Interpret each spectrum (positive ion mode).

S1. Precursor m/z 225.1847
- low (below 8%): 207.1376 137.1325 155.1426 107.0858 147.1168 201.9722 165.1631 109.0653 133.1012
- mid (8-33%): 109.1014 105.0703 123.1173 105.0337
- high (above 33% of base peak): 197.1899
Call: Low-mass fragments fit 137.1325 C10H17+, 123.1173 C9H15+, 109.1014 C8H13+. Elutes at 5.2 min.

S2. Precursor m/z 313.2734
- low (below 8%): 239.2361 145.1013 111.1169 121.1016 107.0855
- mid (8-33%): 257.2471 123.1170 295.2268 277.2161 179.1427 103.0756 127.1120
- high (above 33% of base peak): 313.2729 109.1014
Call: Low-mass fragments fit 127.1120 C8H15O+, 123.1170 C9H15+, 111.1169 C8H15+, 109.1014 C8H13+, 107.0855 C8H11+, 103.0756 C5H11O2+. Elutes at 5.2 min.

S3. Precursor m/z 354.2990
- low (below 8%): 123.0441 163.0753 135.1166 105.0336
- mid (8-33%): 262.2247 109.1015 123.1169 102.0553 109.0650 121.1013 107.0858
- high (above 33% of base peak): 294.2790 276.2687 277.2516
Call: Low-mass fragments fit 123.1169 C9H15+, 123.0441 C7H7O2+, 121.1013 C9H13+, 109.1015 C8H13+, 109.0650 C7H9O+, 107.0858 C8H11+, 102.0553 C4H8NO2+. Elutes at 5.2 min.

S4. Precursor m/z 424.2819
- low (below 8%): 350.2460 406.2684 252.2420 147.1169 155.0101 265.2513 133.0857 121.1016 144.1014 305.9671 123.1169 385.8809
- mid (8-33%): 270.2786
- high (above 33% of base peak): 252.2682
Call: Unassigned. Elutes at 5.2 min.

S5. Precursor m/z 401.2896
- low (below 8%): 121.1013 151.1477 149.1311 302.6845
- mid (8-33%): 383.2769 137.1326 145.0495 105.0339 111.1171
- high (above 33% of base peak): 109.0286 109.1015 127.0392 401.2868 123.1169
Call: Low-mass fragments fit 151.1477 C11H19+, 137.1326 C10H17+, 127.0392 C6H7O3+, 123.1169 C9H15+, 121.1013 C9H13+, 111.1171 C8H15+, 109.1015 C8H13+, 109.0286 C6H5O2+. Elutes at 5.2 min.

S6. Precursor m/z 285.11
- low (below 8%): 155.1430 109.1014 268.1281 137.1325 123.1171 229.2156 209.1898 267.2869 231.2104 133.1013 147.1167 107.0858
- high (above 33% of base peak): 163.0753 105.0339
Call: Low-mass fragments fit 109.1014 C8H13+. Elutes at 5.3 min.

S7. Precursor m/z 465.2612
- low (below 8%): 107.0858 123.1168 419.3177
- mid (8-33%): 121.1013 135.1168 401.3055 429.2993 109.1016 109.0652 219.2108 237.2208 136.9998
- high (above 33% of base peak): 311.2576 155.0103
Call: Low-mass fragments fit 135.1168 C10H15+, 123.1168 C9H15+, 121.1013 C9H13+, 109.1016 C8H13+, 109.0652 C7H9O+, 107.0858 C8H11+. Elutes at 5.3 min.

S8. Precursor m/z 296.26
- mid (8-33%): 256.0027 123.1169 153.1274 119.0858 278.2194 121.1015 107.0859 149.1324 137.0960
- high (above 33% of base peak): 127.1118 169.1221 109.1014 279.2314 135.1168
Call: Low-mass fragments fit 153.1274 C10H17O+, 149.1324 C11H17+, 135.1168 C10H15+, 127.1118 C8H15O+, 123.1169 C9H15+, 121.1015 C9H13+, 109.1014 C8H13+, 107.0859 C8H11+. Elutes at 5.3 min.

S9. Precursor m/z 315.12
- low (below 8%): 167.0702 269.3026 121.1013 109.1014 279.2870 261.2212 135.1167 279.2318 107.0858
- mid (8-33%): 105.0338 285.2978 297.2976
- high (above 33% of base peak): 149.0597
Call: Unknown. Elutes at 5.3 min.

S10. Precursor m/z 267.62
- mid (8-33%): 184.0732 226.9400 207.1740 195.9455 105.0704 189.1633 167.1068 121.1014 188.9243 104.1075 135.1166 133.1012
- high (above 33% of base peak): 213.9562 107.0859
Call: Unknown. Elutes at 5.3 min.

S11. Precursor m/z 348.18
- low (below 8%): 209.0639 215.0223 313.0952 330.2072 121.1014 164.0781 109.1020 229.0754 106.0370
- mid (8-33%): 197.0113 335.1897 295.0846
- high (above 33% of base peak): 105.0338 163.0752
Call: Unknown. Elutes at 5.4 min.

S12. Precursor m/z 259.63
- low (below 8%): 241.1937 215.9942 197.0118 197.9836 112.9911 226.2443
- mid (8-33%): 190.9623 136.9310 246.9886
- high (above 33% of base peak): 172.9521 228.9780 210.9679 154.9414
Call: Likely inorganic or metal-containing ion. Elutes at 5.4 min.

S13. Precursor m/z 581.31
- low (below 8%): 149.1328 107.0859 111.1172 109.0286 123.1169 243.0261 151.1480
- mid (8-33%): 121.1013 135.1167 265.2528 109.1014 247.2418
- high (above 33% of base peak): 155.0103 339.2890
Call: Low-mass fragments fit 149.1328 C11H17+, 135.1167 C10H15+, 121.1013 C9H13+, 109.1014 C8H13+. Elutes at 5.4 min.

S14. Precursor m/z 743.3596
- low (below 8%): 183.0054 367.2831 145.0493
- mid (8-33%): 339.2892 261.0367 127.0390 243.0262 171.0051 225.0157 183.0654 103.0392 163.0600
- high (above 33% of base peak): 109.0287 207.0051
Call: Low-mass fragments fit 127.0390 C6H7O3+, 109.0287 C6H5O2+, 103.0392 C4H7O3+. Elutes at 5.4 min.

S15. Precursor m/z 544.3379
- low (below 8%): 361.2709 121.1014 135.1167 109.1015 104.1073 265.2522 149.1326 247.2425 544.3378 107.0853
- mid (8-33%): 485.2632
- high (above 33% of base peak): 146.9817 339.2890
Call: Unknown. Elutes at 5.4 min.

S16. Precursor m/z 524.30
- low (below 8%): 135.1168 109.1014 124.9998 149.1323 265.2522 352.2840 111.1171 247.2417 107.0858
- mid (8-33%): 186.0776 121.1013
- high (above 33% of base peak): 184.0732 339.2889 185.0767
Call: Low-mass fragments fit 135.1168 C10H15+, 121.1013 C9H13+, 109.1014 C8H13+. Elutes at 5.4 min.

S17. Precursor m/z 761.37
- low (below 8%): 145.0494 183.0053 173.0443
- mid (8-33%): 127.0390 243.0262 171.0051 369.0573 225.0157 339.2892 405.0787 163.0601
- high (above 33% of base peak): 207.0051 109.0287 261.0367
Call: Low-mass fragments fit 127.0390 C6H7O3+, 109.0287 C6H5O2+. Elutes at 5.4 min.

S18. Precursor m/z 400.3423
- low (below 8%): 109.1012 373.0209 355.0091 257.2459 123.1166 238.9626 316.9933 121.1010 285.2409 125.0963
- mid (8-33%): 341.2680 144.1017 239.2365
- high (above 33% of base peak): 400.3418
Call: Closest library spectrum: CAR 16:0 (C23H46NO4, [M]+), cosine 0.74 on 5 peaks; too weak to name it. Low-mass fragments fit 123.1166 C9H15+, 109.1012 C8H13+. Elutes at 5.4 min.

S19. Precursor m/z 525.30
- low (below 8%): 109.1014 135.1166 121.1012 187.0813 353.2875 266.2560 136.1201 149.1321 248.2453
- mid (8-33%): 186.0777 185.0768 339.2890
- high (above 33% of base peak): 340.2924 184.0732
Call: Ion formula C24H47NO9P+; adduct and structure open. What was isolated is the M+1 isotope of that ion. Elutes at 5.4 min.

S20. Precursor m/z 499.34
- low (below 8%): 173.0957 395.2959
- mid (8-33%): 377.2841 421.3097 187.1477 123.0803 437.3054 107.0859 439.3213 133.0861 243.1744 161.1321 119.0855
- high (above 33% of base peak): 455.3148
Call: Low-mass fragments fit 161.1321 C12H17+, 133.0861 C6H13O3+, 119.0855 C9H11+, 107.0859 C8H11+. Elutes at 5.5 min.

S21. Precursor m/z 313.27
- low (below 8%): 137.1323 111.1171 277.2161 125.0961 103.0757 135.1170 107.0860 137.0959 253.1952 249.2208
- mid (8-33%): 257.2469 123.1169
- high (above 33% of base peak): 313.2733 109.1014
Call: Low-mass fragments fit 111.1171 C8H15+, 109.1014 C8H13+, 107.0860 C8H11+, 103.0757 C5H11O2+. Elutes at 5.5 min.

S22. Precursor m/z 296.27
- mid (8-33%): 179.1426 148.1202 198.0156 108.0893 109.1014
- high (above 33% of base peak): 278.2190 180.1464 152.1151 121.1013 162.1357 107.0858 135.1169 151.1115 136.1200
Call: Low-mass fragments fit 135.1169 C10H15+, 121.1013 C9H13+, 109.1014 C8H13+, 107.0858 C8H11+. Elutes at 5.5 min.

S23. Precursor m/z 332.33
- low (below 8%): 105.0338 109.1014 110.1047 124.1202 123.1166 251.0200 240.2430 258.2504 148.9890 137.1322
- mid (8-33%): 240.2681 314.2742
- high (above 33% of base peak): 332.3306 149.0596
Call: Low-mass fragments fit 123.1166 C9H15+, 109.1014 C8H13+. Elutes at 5.6 min.

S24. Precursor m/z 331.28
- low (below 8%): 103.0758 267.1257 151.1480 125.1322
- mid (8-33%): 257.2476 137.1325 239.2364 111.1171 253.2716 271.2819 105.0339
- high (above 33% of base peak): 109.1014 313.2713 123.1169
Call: Low-mass fragments fit 125.1322 C9H17+, 123.1169 C9H15+, 111.1171 C8H15+, 109.1014 C8H13+, 103.0758 C5H11O2+. Elutes at 5.6 min.

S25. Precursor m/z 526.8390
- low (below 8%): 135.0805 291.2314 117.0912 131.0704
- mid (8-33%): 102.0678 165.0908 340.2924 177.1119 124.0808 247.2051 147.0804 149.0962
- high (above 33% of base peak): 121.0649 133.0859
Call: Low-mass fragments fit 149.0962 C10H13O+, 135.0805 C9H11O+, 133.0859 C6H13O3+, 131.0704 C6H11O3+, 121.0649 C8H9O+, 117.0912 C6H13O2+. Possible markers: 133.0859 (polyethylene glycol unit). Elutes at 5.7 min.

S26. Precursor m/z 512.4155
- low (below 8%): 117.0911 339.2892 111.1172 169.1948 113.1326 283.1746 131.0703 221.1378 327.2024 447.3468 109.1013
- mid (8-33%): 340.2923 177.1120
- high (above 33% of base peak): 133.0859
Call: Low-mass fragments fit 133.0859 C6H13O3+, 117.0911 C6H13O2+. Possible markers: 133.0859 (polyethylene glycol unit). Elutes at 5.8 min.

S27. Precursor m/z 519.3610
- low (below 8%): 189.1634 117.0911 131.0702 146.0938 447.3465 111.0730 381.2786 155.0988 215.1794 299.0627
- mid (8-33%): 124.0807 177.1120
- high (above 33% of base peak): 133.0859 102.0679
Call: Low-mass fragments fit 133.0859 C6H13O3+, 117.0911 C6H13O2+. Possible markers: 133.0859 (polyethylene glycol unit). Elutes at 5.9 min.

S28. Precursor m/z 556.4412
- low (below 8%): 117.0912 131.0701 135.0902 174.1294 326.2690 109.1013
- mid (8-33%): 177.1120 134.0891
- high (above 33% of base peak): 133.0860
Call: Low-mass fragments fit 133.0860 C6H13O3+, 117.0912 C6H13O2+. Possible markers: 133.0860 (polyethylene glycol unit). Elutes at 6.0 min.

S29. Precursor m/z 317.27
- mid (8-33%): 243.2318 246.2295 142.1306 141.1273 151.1482 125.1324 264.2402 254.2555 300.2611
- high (above 33% of base peak): 109.1014 299.2577 123.1169 111.1171 137.1324
Call: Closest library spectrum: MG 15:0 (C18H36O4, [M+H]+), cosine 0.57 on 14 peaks; too weak to name it. Low-mass fragments fit 125.1324 C9H17+, 111.1171 C8H15+, 109.1014 C8H13+. Elutes at 6.0 min.

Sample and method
Organisms in the study include: Homo sapiens, Felis catus
Acquired on: qExactive
Preparation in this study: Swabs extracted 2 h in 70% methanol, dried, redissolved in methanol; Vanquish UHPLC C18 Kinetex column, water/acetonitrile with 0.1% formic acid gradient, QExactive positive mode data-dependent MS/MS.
Extract: 70% methanol swab extract
Method: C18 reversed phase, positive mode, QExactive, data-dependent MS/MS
Project: Fermentation Festival Samples GNPS
Accession: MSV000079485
